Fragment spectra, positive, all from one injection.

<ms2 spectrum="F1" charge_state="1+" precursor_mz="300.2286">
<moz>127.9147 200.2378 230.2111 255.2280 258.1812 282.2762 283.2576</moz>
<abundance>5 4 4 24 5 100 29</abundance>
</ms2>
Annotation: The ion is C18H31NNaO+. This ion alone may not settle the call. tR 18.5 min.

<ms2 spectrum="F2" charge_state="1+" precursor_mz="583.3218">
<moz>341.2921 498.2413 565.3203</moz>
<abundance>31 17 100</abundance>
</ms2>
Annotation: Ion formula probably C32H48NaO8+. Much of the strong signal is not assigned to this ion. tR 18.7 min.

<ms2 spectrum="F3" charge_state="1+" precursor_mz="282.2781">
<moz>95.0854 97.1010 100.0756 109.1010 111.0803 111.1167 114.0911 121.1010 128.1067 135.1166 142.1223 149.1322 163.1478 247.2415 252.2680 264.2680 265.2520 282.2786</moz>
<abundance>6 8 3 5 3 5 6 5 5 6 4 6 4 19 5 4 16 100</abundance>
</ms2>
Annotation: A weak lead: FA 18:1 amide, C18H35NO, [M+H]+. tR 17.8 min.
Annotated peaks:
95.0854 = C7H11+
97.1010 = C7H13+
100.0756 = C5H10NO+
109.1010 = C8H13+
111.0803 = C7H11O+
111.1167 = C8H15+
114.0911 = C6H12NO+
121.1010 = C9H13+
128.1067 = C7H14NO+
135.1166 = C10H15+
142.1223 = C8H16NO+
149.1322 = C11H17+
247.2415 = C18H31+
252.2680 = C17H34N+
264.2680 = C18H34N+
265.2520 = C18H33O+
282.2786 = C18H36NO+ (precursor)

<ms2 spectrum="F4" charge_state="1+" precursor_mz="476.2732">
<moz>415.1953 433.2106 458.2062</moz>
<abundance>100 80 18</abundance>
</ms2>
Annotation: The ion is C21H44NNaO7P+. This scan alone may not settle the call. Much of the strong signal is not assigned to this ion. tR 18.8 min.

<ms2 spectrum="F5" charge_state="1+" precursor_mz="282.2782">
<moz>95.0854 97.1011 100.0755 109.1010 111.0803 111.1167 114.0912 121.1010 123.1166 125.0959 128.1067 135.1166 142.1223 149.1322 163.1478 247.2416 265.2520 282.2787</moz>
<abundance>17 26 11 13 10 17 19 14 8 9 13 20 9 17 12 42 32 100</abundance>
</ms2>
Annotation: A weak lead: FA 18:1 amide, C18H35NO, [M+H]+. tR 16.8 min.
Annotated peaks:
95.0854 = C7H11+
97.1011 = C7H13+
100.0755 = C5H10NO+
109.1010 = C8H13+
111.0803 = C7H11O+
111.1167 = C8H15+
114.0912 = C6H12NO+
121.1010 = C9H13+
123.1166 = C9H15+
125.0959 = C8H13O+
128.1067 = C7H14NO+
135.1166 = C10H15+
142.1223 = C8H16NO+
149.1322 = C11H17+
247.2416 = C18H31+
265.2520 = C18H33O+
282.2787 = C18H36NO+ (precursor)

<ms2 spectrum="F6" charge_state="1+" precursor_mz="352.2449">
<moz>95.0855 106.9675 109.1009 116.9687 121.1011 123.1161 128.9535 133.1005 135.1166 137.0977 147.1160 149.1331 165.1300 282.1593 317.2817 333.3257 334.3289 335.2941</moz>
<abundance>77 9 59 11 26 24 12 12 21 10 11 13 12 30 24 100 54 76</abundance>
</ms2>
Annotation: Small ions: 147.1160 C11H15+, 135.1166 C10H15+, 133.1005 C10H13+, 123.1161 C9H15+, 121.1011 C9H13+, 109.1009 C8H13+, 95.0855 C7H11+. No formula scored well. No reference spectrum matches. tR 18.7 min.

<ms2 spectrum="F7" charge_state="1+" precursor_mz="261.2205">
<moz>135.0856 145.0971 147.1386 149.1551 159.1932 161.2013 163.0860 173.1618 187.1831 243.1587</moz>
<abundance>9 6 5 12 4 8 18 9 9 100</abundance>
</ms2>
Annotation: The ion is C18H29O+. This scan alone may not settle the call. Much of the strong signal is not assigned to this ion. tR 17.8 min.

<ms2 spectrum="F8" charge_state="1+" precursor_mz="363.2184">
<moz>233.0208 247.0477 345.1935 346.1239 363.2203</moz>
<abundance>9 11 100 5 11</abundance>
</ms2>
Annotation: The ion is C21H32ClN2O+. This scan alone may not settle the call. Much of the strong signal is not assigned to this ion. tR 16.7 min.

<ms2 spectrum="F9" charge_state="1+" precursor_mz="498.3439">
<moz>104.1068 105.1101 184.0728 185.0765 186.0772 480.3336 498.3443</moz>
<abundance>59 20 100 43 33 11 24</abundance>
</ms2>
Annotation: Ion formula probably C24H51NO7P+. The selected precursor is its M+2 isotope peak. tR 17.9 min.

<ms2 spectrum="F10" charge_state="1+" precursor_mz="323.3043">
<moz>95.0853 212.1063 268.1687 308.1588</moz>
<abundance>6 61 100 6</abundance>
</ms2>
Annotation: Ion formula probably C20H39N2O+. This ion alone may not settle the call. Much of the strong signal is not assigned to this ion. tR 18.0 min.

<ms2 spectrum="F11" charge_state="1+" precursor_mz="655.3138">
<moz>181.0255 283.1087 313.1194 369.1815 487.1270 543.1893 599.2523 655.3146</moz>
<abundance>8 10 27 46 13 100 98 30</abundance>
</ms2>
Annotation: Losses from the precursor: C4H8 to 599.2523. Ranked ion formulas (unconfirmed): C40H44N2NaO5+ (score 0.22, explains 100%). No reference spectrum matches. tR 16.9 min.

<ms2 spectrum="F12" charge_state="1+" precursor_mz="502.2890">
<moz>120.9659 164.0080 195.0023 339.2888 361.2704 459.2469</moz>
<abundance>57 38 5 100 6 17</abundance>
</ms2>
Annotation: C23H46NNaO7P+; most likely C23H46NO7P as [M+Na]+. No structure assigned. tR 19.2 min.
Annotated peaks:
164.0080 = C2H8NNaO4P+
195.0023 = C3H9NaO6P+
339.2888 = C21H39O3+
361.2704 = C21H38NaO3+
459.2469 = C21H41NaO7P+

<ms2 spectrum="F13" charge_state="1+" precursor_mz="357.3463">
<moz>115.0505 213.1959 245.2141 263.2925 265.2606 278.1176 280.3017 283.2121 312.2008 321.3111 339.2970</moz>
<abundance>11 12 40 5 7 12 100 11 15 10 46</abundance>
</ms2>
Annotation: Ion formula probably C21H45N2O2+. This scan alone may not settle the call. tR 19.1 min.

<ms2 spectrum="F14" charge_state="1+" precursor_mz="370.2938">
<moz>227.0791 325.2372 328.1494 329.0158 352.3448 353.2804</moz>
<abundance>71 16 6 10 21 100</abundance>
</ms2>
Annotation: The ion is C21H40NO4+. This scan alone may not settle the call. Much of the strong signal is not assigned to this ion. tR 17.3 min.

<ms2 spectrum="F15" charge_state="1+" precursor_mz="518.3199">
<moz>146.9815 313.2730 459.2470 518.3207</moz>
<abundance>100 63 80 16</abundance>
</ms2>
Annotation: A weak lead: LPC 16:0, C24H50NO7P, [M+Na]+. tR 16.8 min.
Annotated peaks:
146.9815 = C2H5NaO4P+
313.2730 = C19H37O3+
459.2470 = C21H41NaO7P+
518.3207 = C24H50NNaO7P+ (precursor)

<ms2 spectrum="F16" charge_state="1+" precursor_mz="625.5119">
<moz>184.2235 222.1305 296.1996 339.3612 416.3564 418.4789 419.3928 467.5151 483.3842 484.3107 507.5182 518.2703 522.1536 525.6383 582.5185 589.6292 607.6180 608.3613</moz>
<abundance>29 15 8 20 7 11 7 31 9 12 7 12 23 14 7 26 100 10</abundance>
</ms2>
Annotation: Ion formula probably C36H69N2O6+. This ion alone may not settle the call. Much of the strong signal is not assigned to this ion. tR 18.2 min.

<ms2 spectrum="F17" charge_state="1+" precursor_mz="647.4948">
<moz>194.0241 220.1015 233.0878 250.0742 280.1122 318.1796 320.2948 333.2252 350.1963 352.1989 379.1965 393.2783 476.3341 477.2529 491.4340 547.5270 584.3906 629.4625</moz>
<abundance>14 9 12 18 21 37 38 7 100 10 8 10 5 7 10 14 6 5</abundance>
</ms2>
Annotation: C36H68N2NaO6+; most likely C36H68N2O6 as [M+Na]+. No structure assigned. This scan alone may not settle the call. tR 18.6 min.
Annotated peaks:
318.1796 = C17H27NaO4+•
320.2948 = C21H38NO+
333.2252 = C17H33O6+
350.1963 = C19H28NO5+
476.3341 = C26H47NNaO5+
491.4340 = C34H55N2+

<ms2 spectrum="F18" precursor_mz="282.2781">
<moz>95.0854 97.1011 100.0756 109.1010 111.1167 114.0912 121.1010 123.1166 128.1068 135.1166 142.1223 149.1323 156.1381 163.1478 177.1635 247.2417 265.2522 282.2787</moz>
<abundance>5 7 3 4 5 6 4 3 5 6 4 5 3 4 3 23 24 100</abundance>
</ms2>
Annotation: A weak lead: FA 18:1 amide, C18H35NO, [M+H]+. tR 18.9 min.
Annotated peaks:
95.0854 = C7H11+
97.1011 = C7H13+
100.0756 = C5H10NO+
109.1010 = C8H13+
111.1167 = C8H15+
114.0912 = C6H12NO+
121.1010 = C9H13+
123.1166 = C9H15+
128.1068 = C7H14NO+
135.1166 = C10H15+
142.1223 = C8H16NO+
149.1323 = C11H17+
156.1381 = C9H18NO+
247.2417 = C18H31+
265.2522 = C18H33O+
282.2787 = C18H36NO+ (precursor)

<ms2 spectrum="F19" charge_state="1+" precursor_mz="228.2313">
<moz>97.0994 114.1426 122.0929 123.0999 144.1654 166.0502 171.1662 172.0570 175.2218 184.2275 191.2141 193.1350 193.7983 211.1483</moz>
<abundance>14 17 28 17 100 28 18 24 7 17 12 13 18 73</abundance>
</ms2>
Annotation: Ion formula probably C14H30NO+. This scan alone may not settle the call. tR 17.8 min.

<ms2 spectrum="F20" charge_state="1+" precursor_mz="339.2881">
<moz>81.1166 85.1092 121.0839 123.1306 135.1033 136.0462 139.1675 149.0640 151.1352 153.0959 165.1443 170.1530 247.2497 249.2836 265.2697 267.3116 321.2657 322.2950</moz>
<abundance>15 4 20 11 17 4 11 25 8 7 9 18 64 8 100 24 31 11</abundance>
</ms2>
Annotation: The ion is C21H39O3+. This scan alone may not settle the call. Much of the strong signal is not assigned to this ion. tR 19.1 min.

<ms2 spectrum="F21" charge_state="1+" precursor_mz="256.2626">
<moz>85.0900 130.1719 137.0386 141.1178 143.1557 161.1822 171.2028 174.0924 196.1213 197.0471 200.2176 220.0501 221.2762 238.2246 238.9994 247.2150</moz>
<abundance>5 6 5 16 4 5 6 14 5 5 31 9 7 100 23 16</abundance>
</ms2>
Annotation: Ion formula probably C16H34NO+. This scan alone may not settle the call. tR 17.3 min.

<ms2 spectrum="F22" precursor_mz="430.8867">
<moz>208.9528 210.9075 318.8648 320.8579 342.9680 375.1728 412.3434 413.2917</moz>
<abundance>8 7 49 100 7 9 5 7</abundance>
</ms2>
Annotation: Reads as inorganic or metal-containing ion. This scan alone may not settle the call. tR 16.7 min.

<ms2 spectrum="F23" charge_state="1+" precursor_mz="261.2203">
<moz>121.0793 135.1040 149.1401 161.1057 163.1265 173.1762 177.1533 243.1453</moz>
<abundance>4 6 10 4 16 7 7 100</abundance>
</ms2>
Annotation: The ion is C18H29O+. This scan alone may not settle the call. Much of the strong signal is not assigned to this ion. tR 18.8 min.

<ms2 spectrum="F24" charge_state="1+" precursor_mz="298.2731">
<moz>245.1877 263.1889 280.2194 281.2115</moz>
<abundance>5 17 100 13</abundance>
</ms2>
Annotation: The ion is C18H36NO2+. Much of the strong signal is not assigned to this ion. tR 16.8 min.

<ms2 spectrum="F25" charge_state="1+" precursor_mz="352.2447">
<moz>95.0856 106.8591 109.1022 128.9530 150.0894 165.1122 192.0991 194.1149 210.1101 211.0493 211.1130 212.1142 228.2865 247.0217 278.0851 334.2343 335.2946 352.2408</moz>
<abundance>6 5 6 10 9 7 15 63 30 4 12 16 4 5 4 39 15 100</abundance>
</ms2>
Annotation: Losses from the precursor: H2O to 334.2343. Small ions: 95.0856 C7H11+. No formula scored well. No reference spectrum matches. tR 17.6 min.

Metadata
Organism: Mus musculus
MS platform: LTQ Orbitrap Velos
Study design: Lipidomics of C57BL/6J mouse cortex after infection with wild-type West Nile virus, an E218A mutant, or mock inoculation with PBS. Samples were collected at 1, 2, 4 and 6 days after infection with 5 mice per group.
Time: 4 days
Extract: MPLEx chloroform/methanol, lipid phase
Material: brain cortex
Strain: C57BL/6J
Treatment: West Nile virus E218A mutant
Method: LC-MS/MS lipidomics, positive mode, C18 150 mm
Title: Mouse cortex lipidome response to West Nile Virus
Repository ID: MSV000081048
